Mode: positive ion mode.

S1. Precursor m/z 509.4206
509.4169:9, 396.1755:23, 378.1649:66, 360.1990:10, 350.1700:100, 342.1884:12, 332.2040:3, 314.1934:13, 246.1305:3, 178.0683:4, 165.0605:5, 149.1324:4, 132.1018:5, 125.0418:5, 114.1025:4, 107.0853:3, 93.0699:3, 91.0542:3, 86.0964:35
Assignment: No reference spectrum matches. No confident formula. Fragments with one fitting formula: 132.1018 C6H14NO2+, 86.0964 C5H12N+. Observed at 7.4 min.

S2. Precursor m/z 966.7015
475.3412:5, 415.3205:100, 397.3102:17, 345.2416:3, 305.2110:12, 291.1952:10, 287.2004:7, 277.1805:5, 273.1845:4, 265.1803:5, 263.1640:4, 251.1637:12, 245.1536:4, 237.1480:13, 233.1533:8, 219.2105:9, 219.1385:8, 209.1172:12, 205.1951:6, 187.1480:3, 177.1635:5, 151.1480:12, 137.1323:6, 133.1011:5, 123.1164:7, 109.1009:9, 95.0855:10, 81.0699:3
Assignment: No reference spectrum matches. No confident formula. Fragments with one fitting formula: 151.1480 C11H19+, 137.1323 C10H17+, 109.1009 C8H13+, 95.0855 C7H11+. Observed at 7.6 min.

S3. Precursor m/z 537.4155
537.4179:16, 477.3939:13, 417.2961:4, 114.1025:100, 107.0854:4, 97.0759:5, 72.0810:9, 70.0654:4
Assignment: Best ion formula, uncertain: C33H53N4O2+. Confidence 0.64. Observed at 7.7 min.
Peak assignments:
  70.0654 C4H8N+
  72.0810 C4H10N+
  97.0759 C5H9N2+
  107.0854 C8H11+
  114.1025 C5H12N3+
  477.3939 C31H49N4+ (loss of C2H4O2)
  537.4179 C33H53N4O2+ precursor

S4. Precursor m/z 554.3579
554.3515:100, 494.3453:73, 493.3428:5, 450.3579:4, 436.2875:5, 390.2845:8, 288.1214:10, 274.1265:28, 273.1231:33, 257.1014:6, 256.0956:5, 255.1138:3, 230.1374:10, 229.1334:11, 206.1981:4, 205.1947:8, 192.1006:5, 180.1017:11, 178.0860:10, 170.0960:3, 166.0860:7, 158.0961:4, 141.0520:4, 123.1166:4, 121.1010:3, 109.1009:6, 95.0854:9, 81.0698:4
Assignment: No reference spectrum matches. No confident formula. Fragments with one fitting formula: 158.0961 C11H12N+, 109.1009 C8H13+, 95.0854 C7H11+, 81.0698 C6H9+. Observed at 7.7 min.

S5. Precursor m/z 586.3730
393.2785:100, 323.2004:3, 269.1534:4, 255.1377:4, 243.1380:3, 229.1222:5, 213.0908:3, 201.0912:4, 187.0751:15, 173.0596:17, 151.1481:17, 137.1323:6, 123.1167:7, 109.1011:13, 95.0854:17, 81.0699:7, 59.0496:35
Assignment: Best ion formula, uncertain: C34H52NO7+. Confidence 0.81. Observed at 7.9 min.
Candidates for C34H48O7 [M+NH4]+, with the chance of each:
  CC(C)(O)CCC(OC(=O)c1ccccc1)C(C)(O)C1CCC2(O)C3=CC(=O)C4CC(O)CCC4(C)C3CCC12C: 14%
  other: 86%
Peak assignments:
  59.0496 C3H7O+
  81.0699 C6H9+
  95.0854 C7H11+
  109.1011 C8H13+
  137.1323 C10H17+
  151.1481 C11H19+
  173.0596 C11H9O2+
  187.0751 C12H11O2+
  229.1222 C15H17O2+
  255.1377 C17H19O2+
  393.2785 C27H37O2+

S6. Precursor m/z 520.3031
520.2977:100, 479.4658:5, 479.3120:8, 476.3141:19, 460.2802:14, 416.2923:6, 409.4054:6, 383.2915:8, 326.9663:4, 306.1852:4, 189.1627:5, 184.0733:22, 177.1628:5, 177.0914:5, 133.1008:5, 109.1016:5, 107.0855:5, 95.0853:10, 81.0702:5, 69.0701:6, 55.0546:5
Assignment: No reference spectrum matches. No confident formula. Losses from the precursor: CO2 to 476.3141. Fragments with one fitting formula: 109.1016 C8H13+, 107.0855 C8H11+, 95.0853 C7H11+, 81.0702 C6H9+, 69.0701 C5H9+, 55.0546 C4H7+. Observed at 8.0 min.

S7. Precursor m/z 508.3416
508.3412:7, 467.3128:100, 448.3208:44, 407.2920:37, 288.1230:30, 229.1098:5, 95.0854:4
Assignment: Best ion formula, uncertain: C32H46NO4+. Observed at 8.5 min.

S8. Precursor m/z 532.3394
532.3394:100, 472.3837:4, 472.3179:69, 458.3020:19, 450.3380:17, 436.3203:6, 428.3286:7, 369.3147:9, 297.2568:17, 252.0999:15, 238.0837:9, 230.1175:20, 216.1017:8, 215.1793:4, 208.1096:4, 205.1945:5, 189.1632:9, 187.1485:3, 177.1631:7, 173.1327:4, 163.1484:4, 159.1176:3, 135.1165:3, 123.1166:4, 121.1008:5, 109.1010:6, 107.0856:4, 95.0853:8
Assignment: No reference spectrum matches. No confident formula. Losses from the precursor: C2H4O2 to 472.3179. Fragments with one fitting formula: 173.1327 C13H17+, 163.1484 C12H19+, 109.1010 C8H13+, 107.0856 C8H11+, 95.0853 C7H11+. Observed at 8.8 min.

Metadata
Source given for the study: environmental samples
Mass spectrometer: Q Exactive
Run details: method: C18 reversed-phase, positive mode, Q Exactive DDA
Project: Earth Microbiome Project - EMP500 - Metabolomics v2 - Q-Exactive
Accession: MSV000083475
